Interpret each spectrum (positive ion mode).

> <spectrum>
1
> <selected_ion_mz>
392.2520
308.1956|100 (C16H26N3O3+); 392.2527|48 (C21H34N3O4+ (precursor)); 374.2423|48 (C21H32N3O3+); 207.1122|3; 290.1836|3
Result: Tentative composition C21H34N3O4+. Class: Benzene and substituted derivatives. This scan alone may not settle the call. Confidence 0.90. Eluted at 3.6 min.

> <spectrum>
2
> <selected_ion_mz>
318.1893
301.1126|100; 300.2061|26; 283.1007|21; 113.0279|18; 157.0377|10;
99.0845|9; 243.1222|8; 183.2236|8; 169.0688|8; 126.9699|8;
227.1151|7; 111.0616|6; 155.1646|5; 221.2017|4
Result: Tentative composition C15H28NO6+. This scan alone may not settle the call. Much of the strong signal is not assigned to this ion. Eluted at 3.7 min.

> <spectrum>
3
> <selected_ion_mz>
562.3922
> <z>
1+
187.1327|100 (C10H19O3+); 376.3043|93 (C20H42NO5+); 545.3785|14; 171.1540|9; 553.8340|4;
544.5217|3; 527.3174|2
Result: Tentative composition C29H56NO9+. Confidence 0.51. Eluted at 3.7 min.
Possible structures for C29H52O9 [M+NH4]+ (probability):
- CCC(=O)OCC(O)CCCCCCCCOC(=O)CCCCCCCC(COC(=O)CC)OC(=O)CC: 12%
- other: 88%

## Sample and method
Sample origin: Homo sapiens
MS platform: LTQ Orbitrap Velos
Run details: time: 12 h; method: lipidomics, positive mode, HSS T3 column, LTQ Orbitrap Velos; extract: MPLEx chloroform phase (lipids); treatment: icMERS-CoV infection; material: primary human microvascular endothelial cells
Data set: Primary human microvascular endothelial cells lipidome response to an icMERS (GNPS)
Keywords: omics, lipidomics, MERS-CoV
